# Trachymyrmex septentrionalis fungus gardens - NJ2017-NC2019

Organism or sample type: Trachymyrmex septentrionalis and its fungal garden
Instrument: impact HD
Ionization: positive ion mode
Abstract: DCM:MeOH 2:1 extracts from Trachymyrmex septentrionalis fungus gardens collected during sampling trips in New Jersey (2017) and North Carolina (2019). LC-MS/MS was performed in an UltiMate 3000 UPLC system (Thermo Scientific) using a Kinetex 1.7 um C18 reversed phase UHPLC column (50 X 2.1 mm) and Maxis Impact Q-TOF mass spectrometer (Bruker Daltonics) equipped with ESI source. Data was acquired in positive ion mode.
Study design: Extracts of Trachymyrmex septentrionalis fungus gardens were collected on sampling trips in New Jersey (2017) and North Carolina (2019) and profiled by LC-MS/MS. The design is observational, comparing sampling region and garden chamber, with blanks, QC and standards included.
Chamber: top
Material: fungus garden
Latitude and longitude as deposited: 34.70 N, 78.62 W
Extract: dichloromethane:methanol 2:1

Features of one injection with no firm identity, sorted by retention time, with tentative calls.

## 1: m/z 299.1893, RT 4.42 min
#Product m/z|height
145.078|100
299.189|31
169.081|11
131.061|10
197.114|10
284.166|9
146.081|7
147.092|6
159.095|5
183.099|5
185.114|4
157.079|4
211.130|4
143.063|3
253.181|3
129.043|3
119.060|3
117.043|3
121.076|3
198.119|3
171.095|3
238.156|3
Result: No confident formula. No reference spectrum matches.

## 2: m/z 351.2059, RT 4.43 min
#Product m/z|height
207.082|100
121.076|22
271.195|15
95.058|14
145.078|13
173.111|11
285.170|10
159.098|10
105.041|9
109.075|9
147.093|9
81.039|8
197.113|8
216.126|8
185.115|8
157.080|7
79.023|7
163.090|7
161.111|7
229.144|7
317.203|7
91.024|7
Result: By mass alone: 121.076 C7H9N2+. No confident formula. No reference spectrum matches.

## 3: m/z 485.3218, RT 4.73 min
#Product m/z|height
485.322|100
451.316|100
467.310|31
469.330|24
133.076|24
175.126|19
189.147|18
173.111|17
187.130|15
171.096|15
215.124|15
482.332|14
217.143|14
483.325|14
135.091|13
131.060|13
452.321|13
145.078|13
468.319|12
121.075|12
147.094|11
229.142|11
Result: Neutral losses: H2O to 467.310. By mass alone: 133.076 C8H9N2+, 131.060 C8H7N2+. No confident formula. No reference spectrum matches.
